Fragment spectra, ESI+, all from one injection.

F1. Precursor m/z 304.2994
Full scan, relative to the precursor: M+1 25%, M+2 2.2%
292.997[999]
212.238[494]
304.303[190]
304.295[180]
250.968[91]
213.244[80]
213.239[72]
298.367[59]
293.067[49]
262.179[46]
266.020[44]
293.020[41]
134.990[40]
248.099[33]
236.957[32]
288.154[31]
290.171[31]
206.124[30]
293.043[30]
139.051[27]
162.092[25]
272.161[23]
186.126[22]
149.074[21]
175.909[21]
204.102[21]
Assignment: Ion formula probably C21H38N+. Much of the strong signal is not assigned to this ion. RT = 0.6 min Energy setting: 15.

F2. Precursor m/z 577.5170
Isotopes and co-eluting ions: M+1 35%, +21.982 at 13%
577.516[999] = C37H69O4+ precursor
109.102[47] = C8H13+
265.254[40] = C18H33O+
121.103[34] = C9H13+
135.118[24] = C10H15+
149.132[20] = C11H17+
123.118[17] = C9H15+
247.241[17] = C18H31+
107.086[13] = C8H11+
105.071[11] = C8H9+
163.149[7] = C12H19+
151.148[7] = C11H19+
266.255[6]
239.239[6] = C16H31O+
510.176[5]
264.265[5]
Assignment: Ion formula probably C37H69O4+. RT = 1.5 min Energy setting: 15.

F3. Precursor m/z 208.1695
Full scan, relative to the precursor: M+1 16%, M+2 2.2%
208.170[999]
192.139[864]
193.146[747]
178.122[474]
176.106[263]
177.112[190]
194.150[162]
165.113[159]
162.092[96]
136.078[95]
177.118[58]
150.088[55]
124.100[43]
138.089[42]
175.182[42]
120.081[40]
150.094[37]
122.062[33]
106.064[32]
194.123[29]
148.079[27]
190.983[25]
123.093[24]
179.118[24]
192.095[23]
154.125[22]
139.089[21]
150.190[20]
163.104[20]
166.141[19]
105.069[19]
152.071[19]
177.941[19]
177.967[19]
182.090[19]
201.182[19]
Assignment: Candidate ion formulas, none certain: C13H22NO+ 0.69. Top candidate: [M+H]+ of C13H21NO. Under C13H22NO+: fragments: 192.139 C12H18NO+, 178.122 C11H16NO+, 120.081 C8H10N+. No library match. RT = 0.4 min Energy setting: 15.

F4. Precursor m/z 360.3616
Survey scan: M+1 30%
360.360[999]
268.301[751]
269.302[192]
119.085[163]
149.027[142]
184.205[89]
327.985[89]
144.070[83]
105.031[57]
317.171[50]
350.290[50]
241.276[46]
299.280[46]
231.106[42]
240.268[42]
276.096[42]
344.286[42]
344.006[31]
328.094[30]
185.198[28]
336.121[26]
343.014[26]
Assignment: Candidate ion formulas, none certain: C25H46N+ 0.63. Under C25H46N+: peaks explained: 268.301 C18H38N+, 240.268 C16H34N+, 184.205 C12H26N+, 119.085 C9H11+. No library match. RT = 0.7 min Energy setting: 15.

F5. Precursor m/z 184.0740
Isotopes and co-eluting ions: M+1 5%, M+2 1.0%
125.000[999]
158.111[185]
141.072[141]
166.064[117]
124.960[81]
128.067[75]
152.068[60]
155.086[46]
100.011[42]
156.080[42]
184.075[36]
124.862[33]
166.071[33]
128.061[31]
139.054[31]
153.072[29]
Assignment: Precursor loses H2O to 166.064, C3H9N to 125.000. Candidate ion formulas, none certain: C5H15NO4P+ 0.16. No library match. RT = 2.7 min Energy setting: 15.

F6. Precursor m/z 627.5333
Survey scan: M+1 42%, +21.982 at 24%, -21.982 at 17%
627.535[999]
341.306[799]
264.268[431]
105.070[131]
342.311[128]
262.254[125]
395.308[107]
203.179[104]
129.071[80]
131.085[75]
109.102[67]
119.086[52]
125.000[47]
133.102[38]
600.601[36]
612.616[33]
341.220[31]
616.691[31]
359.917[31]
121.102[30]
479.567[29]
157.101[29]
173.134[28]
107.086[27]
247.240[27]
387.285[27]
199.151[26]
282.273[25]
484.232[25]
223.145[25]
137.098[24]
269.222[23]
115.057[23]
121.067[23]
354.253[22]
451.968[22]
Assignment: Low-mass fragments fit 131.085 C10H11+, 129.071 C10H9+, 119.086 C9H11+, 109.102 C8H13+, 105.070 C8H9+. Formula: undetermined. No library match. RT = 2.5 min Energy setting: 15.

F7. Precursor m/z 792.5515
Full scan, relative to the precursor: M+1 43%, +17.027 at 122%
651.532[999]
652.536[453]
184.074[337] = C5H15NO4P+
653.544[205]
650.520[189]
131.086[41] = C10H11+
654.552[39]
185.079[30]
145.101[27]
197.083[26]
792.547[24] = C45H79NO8P+ precursor
117.071[24]
792.561[22] = C45H79NO8P+ precursor
649.521[21]
Assignment: Ion formula C45H79NO8P+; adduct and structure open. RT = 2.7 min Energy setting: 15.

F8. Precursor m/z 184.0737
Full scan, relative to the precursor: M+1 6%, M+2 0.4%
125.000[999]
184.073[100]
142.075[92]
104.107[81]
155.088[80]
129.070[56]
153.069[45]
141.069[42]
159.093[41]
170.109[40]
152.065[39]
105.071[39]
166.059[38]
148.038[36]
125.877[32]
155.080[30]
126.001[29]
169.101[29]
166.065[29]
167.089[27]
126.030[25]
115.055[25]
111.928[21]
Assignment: Ion formula C12H10NO+; adduct and structure open. Possibly formed in the source. Much of the strong signal is not assigned to this ion. RT = 2.1 min Energy setting: 15.

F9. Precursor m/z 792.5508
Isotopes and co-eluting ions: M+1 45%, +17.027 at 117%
651.532[999]
652.535[475]
184.074[288] = C5H15NO4P+
653.549[145] = C43H73O4+
650.521[139]
653.535[95]
341.305[43] = C21H41O3+
654.550[43]
197.081[29]
649.520[28]
792.546[27] = C45H79NO8P+ precursor
145.102[23]
792.562[23] = C45H79NO8P+ precursor
131.087[23]
117.070[21]
Assignment: Ion formula C45H79NO8P+; adduct and structure open. Class: Glycerophospholipids. RT = 2.1 min Energy setting: 15.

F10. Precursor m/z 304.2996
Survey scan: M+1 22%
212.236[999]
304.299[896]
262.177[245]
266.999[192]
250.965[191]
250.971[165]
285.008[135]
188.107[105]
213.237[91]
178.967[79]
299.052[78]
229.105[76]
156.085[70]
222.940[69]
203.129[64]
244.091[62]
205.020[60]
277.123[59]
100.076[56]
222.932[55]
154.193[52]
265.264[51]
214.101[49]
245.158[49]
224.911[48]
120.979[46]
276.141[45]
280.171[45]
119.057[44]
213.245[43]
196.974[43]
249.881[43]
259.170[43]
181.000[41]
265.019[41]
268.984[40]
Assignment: Tentatively Benzododecinium, CCCCCCCCCCCC[N+](C)(C)Cc1ccccc1 or a related isomer (C21H38N, [M]+). RT = 1.1 min Energy setting: 15.

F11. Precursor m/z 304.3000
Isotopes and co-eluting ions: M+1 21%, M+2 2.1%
212.237[999] = C14H30N+
304.300[596] = C21H38N+ precursor
250.969[161]
178.966[80]
262.177[70]
213.240[66]
280.188[51]
190.116[50]
232.136[46]
245.189[46]
163.062[44]
265.008[44]
274.708[44]
134.997[42]
248.991[40]
219.158[39]
260.126[38]
178.931[37]
220.130[37]
230.152[37]
274.120[36]
208.115[36]
179.084[34]
148.114[29]
107.088[28]
280.174[28]
184.080[27]
205.133[27]
290.174[26]
270.825[26]
168.080[25]
188.107[24]
207.126[24]
192.117[22]
277.175[22]
135.078[21]
Assignment: Tentatively Benzododecinium, CCCCCCCCCCCC[N+](C)(C)Cc1ccccc1 or a related isomer (C21H38N, [M]+). Class: Benzene and substituted derivatives. RT = 0.1 min Energy setting: 15.
Ranked candidates for C21H38N [M]+: Benzododecinium, CCCCCCCCCCCC[N+](C)(C)Cc1ccccc1 (57%); not listed (43%)

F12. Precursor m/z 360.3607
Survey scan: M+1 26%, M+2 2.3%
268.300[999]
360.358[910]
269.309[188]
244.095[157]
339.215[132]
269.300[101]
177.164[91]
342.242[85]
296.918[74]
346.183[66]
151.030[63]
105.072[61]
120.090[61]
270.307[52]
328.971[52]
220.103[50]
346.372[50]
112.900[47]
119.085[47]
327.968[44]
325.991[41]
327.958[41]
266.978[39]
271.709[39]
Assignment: Precursor loses C3H9NO2 to 269.300. Candidate ion formulas, none certain: C25H46N+ 0.34. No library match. RT = 0.2 min Energy setting: 15.

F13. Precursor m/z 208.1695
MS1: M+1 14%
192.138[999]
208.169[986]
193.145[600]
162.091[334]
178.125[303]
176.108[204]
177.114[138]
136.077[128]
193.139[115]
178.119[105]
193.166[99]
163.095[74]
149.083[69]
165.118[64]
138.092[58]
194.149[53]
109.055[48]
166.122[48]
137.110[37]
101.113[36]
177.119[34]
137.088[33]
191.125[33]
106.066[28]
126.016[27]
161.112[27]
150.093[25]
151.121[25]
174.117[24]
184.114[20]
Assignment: Ion formula probably C13H22NO+. This ion alone may not settle the call. RT = 0.6 min Energy setting: 15.

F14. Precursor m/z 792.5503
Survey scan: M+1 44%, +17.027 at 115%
651.531[999]
652.535[452]
184.074[321] = C5H15NO4P+
653.546[181]
650.521[133]
792.549[42] = C45H79NO8P+ precursor
654.548[41]
653.529[40]
341.304[38]
197.081[27]
649.514[26]
185.077[24]
145.102[23]
125.000[23]
105.070[20]
Assignment: Ion formula C45H79NO8P+; adduct and structure open. RT = 2.4 min Energy setting: 15.

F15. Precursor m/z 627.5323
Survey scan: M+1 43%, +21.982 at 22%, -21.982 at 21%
627.531[999] = C41H71O4+ precursor
341.306[929] = C21H41O3+
264.265[171]
342.306[165]
264.272[135]
105.069[112] = C8H9+
262.251[104]
109.101[91] = C8H13+
342.315[87]
203.179[86] = C15H23+
119.085[76] = C9H11+
133.101[54] = C10H13+
117.072[52]
339.285[51]
145.101[51] = C11H13+
161.133[44] = C12H17+
395.318[40] = C24H43O4+
270.232[33]
343.309[30]
147.116[30]
107.085[30]
282.276[29]
342.039[27]
111.080[26]
157.103[25]
204.182[24]
340.293[24]
343.319[24]
160.118[23]
131.085[22]
141.070[22]
272.845[22]
163.146[21]
268.267[21]
178.797[21]
489.314[21]
Assignment: Ion formula probably C41H71O4+. RT = 2.2 min Energy setting: 15.

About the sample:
Acquired on: Waters SYNAPT G2-S
